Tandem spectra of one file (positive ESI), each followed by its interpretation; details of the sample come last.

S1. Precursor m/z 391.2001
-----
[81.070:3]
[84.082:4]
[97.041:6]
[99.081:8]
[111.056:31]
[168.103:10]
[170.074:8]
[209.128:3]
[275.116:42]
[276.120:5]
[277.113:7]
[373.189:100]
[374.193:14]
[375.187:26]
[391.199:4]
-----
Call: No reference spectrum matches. Formula: undetermined. Small ions: 111.056 C5H7N2O+, 99.081 C6H11O+. Eluted at 6.4 min.

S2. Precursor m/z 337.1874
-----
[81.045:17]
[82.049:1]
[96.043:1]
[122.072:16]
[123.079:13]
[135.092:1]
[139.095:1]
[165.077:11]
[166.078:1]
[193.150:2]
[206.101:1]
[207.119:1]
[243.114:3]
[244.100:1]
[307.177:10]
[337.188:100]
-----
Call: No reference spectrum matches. Ranked ion formulas (unconfirmed): C16H25N4O4+, score 0.41. Mass differences fit CH2O to 307.177. Small ions: 135.092 C8H11N2+, 122.072 C6H8N3+, 81.045 C4H5N2+. Eluted at 4.3 min.

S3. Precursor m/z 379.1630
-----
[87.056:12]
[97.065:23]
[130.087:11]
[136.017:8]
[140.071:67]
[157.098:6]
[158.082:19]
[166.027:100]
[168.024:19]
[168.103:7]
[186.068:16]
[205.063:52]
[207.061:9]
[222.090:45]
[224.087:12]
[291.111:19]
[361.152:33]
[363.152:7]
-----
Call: Best ion formula, uncertain: C20H24N2NaO4+. This ion alone may not settle the call. Eluted at 4.9 min.
Peak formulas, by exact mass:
- 87.056 C3H7N2O+
- 97.065 C6H9O+
- 130.087 C6H12NO2+
- 140.071 C7H10NO2+
- 157.098 C7H13N2O2+
- 158.082 C7H12NO3+
- 166.027 C9H5NNaO+
- 168.103 C9H14NO2+
- 186.068 C12H10O2+•
- 205.063 C13H10NaO+
- 222.090 C13H13NNaO+
- 291.111 C16H16N2NaO2+ (C4H8O2 lost)
- 361.152 C20H22N2NaO3+ (H2O lost)

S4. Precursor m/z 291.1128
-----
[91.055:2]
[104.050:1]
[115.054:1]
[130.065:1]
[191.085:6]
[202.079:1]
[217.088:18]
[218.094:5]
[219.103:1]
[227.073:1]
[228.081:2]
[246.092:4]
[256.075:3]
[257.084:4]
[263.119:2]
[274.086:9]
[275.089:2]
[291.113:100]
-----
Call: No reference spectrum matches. Ranked ion formulas (unconfirmed): C10H19N4O4S+, score 0.40. Mass differences fit NH3 to 274.086, CO to 263.119, H2O + NH3 to 256.075, CH3NO to 246.092. Small ions: 115.054 C9H7+, 104.050 C7H6N+, 91.055 C7H7+. Eluted at 5.4 min.

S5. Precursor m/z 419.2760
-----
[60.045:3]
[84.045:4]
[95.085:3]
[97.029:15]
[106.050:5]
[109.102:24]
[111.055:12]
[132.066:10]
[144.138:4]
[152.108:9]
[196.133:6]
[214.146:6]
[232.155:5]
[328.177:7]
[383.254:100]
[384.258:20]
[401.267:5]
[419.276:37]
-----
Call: Likely formula C20H38N2O7 ([M+H]+, ion C20H39N2O7+). Eluted at 6.4 min.
Peak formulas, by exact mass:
- 84.045 C4H6NO+
- 97.029 C5H5O2+
- 106.050 C3H8NO3+
- 109.102 C8H13+
- 111.055 C5H7N2O+
- 132.066 C5H10NO3+
- 152.108 C9H14NO+
- 214.146 C11H20NO3+
- 232.155 C11H22NO4+
- 383.254 C20H35N2O5+ (2 H2O lost)
- 401.267 C20H37N2O6+ (H2O lost)
- 419.276 C20H39N2O7+ (precursor)

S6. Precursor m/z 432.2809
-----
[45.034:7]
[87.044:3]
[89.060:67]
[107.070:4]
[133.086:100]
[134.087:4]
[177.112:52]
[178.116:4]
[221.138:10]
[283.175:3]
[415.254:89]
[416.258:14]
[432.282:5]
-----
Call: [M+NH4]+ of C18H38O10, probably Nonaethylene glycol, OCCOCCOCCOCCOCCOCCOCCOCCOCCO. Likely class: Organooxygen compounds. Eluted at 4.2 min.
Possible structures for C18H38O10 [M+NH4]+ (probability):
- Nonaethylene glycol, OCCOCCOCCOCCOCCOCCOCCOCCOCCO: 86%
- not listed: 14%
Peak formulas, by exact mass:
- 45.034 C2H5O+
- 89.060 C4H9O2+
- 133.086 C6H13O3+
- 177.112 C8H17O4+
- 415.254 C18H39O10+ (NH3 lost)
- 432.282 C18H42NO10+ (precursor)

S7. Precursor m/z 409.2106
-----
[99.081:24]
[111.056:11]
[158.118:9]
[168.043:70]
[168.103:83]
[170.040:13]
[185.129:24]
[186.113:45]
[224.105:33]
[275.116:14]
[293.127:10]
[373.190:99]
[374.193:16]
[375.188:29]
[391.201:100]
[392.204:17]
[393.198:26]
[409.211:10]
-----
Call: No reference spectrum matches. Formula: undetermined. Mass differences fit H2O to 391.201, 2 H2O to 373.190. Small ions: 111.056 C5H7N2O+, 99.081 C6H11O+. Eluted at 6.4 min.

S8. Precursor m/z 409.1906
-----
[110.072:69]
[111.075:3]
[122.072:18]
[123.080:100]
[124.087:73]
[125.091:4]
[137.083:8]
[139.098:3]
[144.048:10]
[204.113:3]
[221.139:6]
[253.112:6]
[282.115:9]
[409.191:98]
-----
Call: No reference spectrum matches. Ranked ion formulas (unconfirmed): C19H29N4O4S+, score 0.15. Small ions: 124.087 C6H10N3+, 122.072 C6H8N3+, 110.072 C5H8N3+. Possible markers: 110.072 (histidine immonium). Eluted at 4.7 min.

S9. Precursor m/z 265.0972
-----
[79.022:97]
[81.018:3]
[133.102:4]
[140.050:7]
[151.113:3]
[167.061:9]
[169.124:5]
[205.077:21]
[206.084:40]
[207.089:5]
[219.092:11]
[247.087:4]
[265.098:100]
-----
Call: Likely formula C16H12N2O2 ([M+H]+, ion C16H13N2O2+). Eluted at 5.1 min.

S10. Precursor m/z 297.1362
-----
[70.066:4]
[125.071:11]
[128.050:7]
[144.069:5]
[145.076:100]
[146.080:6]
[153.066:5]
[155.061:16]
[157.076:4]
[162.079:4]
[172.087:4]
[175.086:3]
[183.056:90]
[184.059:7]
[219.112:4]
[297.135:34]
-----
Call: Tentatively O=C1NC(Cc2ncnc3ccccc23)C(=O)N2CCCC12 or a related isomer (C16H16N4O2, [M+H]+). Eluted at 4.2 min.
Possible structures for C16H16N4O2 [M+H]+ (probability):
- O=C1NC(Cc2ncnc3ccccc23)C(=O)N2CCCC12: 64%
- not listed: 36%
Peak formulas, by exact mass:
- 125.071 C6H9N2O+
- 128.050 C9H6N+
- 145.076 C9H9N2+
- 153.066 C7H9N2O2+
- 155.061 C10H7N2+
- 183.056 C11H7N2O+
- 297.135 C16H17N4O2+ (precursor)

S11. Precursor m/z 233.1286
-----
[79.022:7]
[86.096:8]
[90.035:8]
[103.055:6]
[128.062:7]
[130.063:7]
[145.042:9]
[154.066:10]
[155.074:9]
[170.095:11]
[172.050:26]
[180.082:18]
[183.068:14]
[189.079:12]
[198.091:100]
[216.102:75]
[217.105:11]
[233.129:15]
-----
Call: Likely formula C13H16N2O2 ([M+H]+, ion C13H17N2O2+). Eluted at 4.2 min.
Peak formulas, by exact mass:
- 90.035 C6H4N+
- 103.055 C8H7+
- 154.066 C11H8N+ (C2H9NO2 lost)
- 180.082 C13H10N+ (2 H2O + NH3 lost)
- 183.068 C12H9NO+•
- 189.079 C11H11NO2+•
- 198.091 C13H12NO+ (H2O + NH3 lost)
- 216.102 C13H14NO2+ (NH3 lost)
- 233.129 C13H17N2O2+ (precursor)

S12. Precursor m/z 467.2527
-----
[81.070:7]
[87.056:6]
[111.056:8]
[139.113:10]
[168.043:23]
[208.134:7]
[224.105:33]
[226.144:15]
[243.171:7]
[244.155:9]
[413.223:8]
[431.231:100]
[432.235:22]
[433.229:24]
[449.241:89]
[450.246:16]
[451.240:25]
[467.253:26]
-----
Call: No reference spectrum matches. Ranked ion formulas (unconfirmed): C25H36N2NaO5+, score 0.13. Mass differences fit 2 H2O to 431.231. Small ions: 139.113 C9H15O+, 111.056 C5H7N2O+, 87.056 C3H7N2O+, 81.070 C6H9+. Eluted at 5.8 min.

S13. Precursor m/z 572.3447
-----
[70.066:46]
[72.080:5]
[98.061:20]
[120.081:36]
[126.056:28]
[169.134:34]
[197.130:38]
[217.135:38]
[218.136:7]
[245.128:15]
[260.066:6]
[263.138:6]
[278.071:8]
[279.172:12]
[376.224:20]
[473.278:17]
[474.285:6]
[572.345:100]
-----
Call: Tentatively CC(C)CC(NC(=O)C(Cc1ccccc1)NC(=O)C1CCCN1C(=O)C1CCCN1C(=O)C(N)C(C)C)C(=O)O or a related isomer (C30H45N5O6, [M+H]+). Eluted at 6.1 min.
Possible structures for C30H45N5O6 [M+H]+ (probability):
- CC(C)CC(NC(=O)C(Cc1ccccc1)NC(=O)C1CCCN1C(=O)C1CCCN1C(=O)C(N)C(C)C)C(=O)O: 61%
- not listed: 39%
Peak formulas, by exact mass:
- 70.066 C4H8N+
- 72.080 C4H10N+
- 98.061 C5H8NO+
- 120.081 C8H10N+
- 126.056 C6H8NO2+
- 169.134 C9H17N2O+
- 197.130 C10H17N2O2+
- 217.135 C13H17N2O+
- 278.071 C16H10N2O3+•
- 279.172 C15H23N2O3+
- 376.224 C20H30N3O4+
- 473.278 C25H37N4O5+ (C5H9NO lost)
- 572.345 C30H46N5O6+ (precursor)

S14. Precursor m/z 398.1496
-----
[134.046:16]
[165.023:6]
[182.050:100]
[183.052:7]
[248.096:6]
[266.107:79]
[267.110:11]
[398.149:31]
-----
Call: Tentatively 2-Methylthioribosyl-trans-zeatin, CSc1nc(NCC=C(C)CO)c2ncn(C3OC(CO)C(O)C3O)c2n1 (C16H23N5O5S, [M+H]+). Eluted at 5.3 min.
Possible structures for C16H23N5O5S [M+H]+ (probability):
- 2-Methylthioribosyl-trans-zeatin, CSc1nc(NCC=C(C)CO)c2ncn(C3OC(CO)C(O)C3O)c2n1: 69%
- not listed: 31%
Peak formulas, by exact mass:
- 134.046 C5H4N5+
- 398.149 C16H24N5O5S+ (precursor)

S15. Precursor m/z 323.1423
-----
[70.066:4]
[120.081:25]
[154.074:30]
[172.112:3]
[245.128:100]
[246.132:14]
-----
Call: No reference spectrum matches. Ranked ion formulas (unconfirmed): C16H23N2O3S+, score 0.54. If right, neutral C16H22N2O3S, [M+H]+. Assuming C16H23N2O3S+: assigned ions: 245.128 C14H17N2O2+, 120.081 C8H10N+. Eluted at 4.6 min.

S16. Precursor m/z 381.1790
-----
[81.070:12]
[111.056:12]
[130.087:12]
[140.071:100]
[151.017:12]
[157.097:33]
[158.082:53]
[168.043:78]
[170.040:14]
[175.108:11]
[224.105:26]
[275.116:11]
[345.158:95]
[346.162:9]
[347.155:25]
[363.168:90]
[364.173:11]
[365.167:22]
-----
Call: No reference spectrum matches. Ranked ion formulas (unconfirmed): C20H26N2NaO4+, score 0.16. Mass differences fit H2O to 363.168, 2 H2O to 345.158. Small ions: 111.056 C5H7N2O+, 81.070 C6H9+. Eluted at 4.7 min.

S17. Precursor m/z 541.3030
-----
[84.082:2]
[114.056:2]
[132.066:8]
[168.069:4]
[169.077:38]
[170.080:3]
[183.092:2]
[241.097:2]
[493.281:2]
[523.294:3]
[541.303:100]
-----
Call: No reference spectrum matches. Ranked ion formulas (unconfirmed): C29H41N4O6+, score 0.26. Small ions: 132.066 C5H10NO3+. Eluted at 6.7 min.

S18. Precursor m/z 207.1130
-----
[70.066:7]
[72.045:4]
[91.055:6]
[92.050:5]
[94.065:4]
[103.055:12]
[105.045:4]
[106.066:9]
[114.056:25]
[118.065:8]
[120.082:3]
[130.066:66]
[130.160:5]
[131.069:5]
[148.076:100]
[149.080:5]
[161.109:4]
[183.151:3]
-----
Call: Likely formula C11H14N2O2 ([M+H]+, ion C11H15N2O2+). Eluted at 4.4 min.
Possible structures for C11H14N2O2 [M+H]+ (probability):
- N-Acetylkynuramine, CC(=O)NCCC(=O)c1ccccc1N: 45%
- not listed: 55%
Peak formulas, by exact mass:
- 70.066 C4H8N+
- 72.045 C3H6NO+
- 91.055 C7H7+
- 92.050 C6H6N+
- 94.065 C6H8N+
- 103.055 C8H7+
- 106.066 C7H8N+
- 114.056 C5H8NO2+ (C6H7N lost)
- 118.065 C8H8N+ (C3H7NO2 lost)
- 130.066 C9H8N+ (C2H7NO2 lost)
- 148.076 C9H10NO+ (C2H5NO lost)

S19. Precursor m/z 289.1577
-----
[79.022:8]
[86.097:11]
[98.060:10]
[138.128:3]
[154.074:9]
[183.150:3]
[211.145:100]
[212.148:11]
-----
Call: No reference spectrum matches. Ranked ion formulas (unconfirmed): C13H25N2O3S+, score 0.74. If right, neutral C13H24N2O3S, [M+H]+. Assuming C13H25N2O3S+: assigned ions: 211.145 C11H19N2O2+, 98.060 C5H8NO+, 86.097 C5H12N+, 79.022 C2H7OS+. Eluted at 4.1 min.

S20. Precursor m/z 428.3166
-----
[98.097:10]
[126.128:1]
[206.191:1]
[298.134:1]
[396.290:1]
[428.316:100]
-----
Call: Likely formula C27H41NO3 ([M+H]+, ion C27H42NO3+). Eluted at 4.6 min.
Possible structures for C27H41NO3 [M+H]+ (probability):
- Peimisine, CC1=C2CC3C(CC(=O)C4CC(O)CCC43C)C2CCC12OC1CC(C)CNC1C2C: 12%
- CC1CCC2C(C)C3CCC4(O)C(CC5C4CC(=O)C4CC(=O)CCC45C)C3CN2C1: 5%
- not listed: 83%
Peak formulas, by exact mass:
- 98.097 C6H12N+
- 126.128 C8H16N+
- 206.191 C14H24N+
- 396.290 C26H38NO2+ (CH4O lost)
- 428.316 C27H42NO3+ (precursor)

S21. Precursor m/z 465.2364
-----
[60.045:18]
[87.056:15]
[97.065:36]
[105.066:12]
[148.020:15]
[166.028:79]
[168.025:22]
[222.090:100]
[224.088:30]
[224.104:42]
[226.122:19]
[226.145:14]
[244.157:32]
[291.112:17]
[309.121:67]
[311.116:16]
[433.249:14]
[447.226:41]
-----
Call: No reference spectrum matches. Formula: undetermined. Mass differences fit H2O to 447.226. Small ions: 105.066 C3H9N2O2+, 87.056 C3H7N2O+, 60.045 C2H6NO+. Eluted at 6.5 min.

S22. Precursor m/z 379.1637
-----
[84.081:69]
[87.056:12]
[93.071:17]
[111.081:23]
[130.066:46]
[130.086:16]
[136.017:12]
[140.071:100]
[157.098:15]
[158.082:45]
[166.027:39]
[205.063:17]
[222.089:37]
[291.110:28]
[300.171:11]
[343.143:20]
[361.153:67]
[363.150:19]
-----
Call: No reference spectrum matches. Ranked ion formulas (unconfirmed): C20H24N2NaO4+, score 0.11. Mass differences fit 2 H2O to 343.143. Small ions: 157.098 C7H13N2O2+, 140.071 C7H10NO2+, 130.066 C9H8N+, 93.071 C7H9+, 87.056 C3H7N2O+, 84.081 C5H10N+. Possible markers: 130.066 (indole methylene), 84.081 (lysine or pipecolate immonium). Eluted at 5.8 min.

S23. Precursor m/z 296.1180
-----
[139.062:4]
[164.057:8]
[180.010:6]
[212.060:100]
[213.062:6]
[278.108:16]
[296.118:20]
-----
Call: Best ion formula, uncertain: C12H18N5O2S+. Eluted at 5.7 min.
Peak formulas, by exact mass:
- 139.062 C5H7N4O+
- 164.057 C6H6N5O+
- 212.060 C7H10N5OS+ (C5H8O lost)
- 278.108 C12H16N5OS+ (H2O lost)
- 296.118 C12H18N5O2S+ (precursor)

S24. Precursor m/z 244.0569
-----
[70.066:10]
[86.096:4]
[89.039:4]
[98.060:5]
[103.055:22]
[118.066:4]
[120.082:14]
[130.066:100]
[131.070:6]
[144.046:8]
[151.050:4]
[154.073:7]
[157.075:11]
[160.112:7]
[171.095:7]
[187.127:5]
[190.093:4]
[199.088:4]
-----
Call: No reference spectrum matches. Ranked ion formulas (unconfirmed): C11H15ClNOS+, score 0.25. Small ions: 130.066 C9H8N+, 103.055 C8H7+, 70.066 C4H8N+. Possible markers: 130.066 (indole methylene). Eluted at 4.7 min.

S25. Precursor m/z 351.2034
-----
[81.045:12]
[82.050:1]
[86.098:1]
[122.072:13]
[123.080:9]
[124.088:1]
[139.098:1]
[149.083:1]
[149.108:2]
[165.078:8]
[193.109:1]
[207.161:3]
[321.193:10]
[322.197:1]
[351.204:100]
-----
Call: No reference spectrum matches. Ranked ion formulas (unconfirmed): C17H27N4O4+, score 0.58. If right, neutral C17H26N4O4, [M+H]+. Assuming C17H27N4O4+: main product ions: 321.193 C16H25N4O3+, 193.109 C9H13N4O+, 165.078 C7H9N4O+, 149.108 C9H13N2+, 149.083 C7H9N4+, 139.098 C6H11N4+, 124.088 C6H10N3+, 122.072 C6H8N3+, 86.098 C5H12N+, 81.045 C4H5N2+. Mass differences fit CH2O to 321.193. Eluted at 5.2 min.

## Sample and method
Sample origin: Streptomyces sp. BRA-346
Mass spectrometer: ESI-qQTOF Impact II
Dose: 100 ug/ml
Medium: A1 medium
Treatment: ampicillin
Project: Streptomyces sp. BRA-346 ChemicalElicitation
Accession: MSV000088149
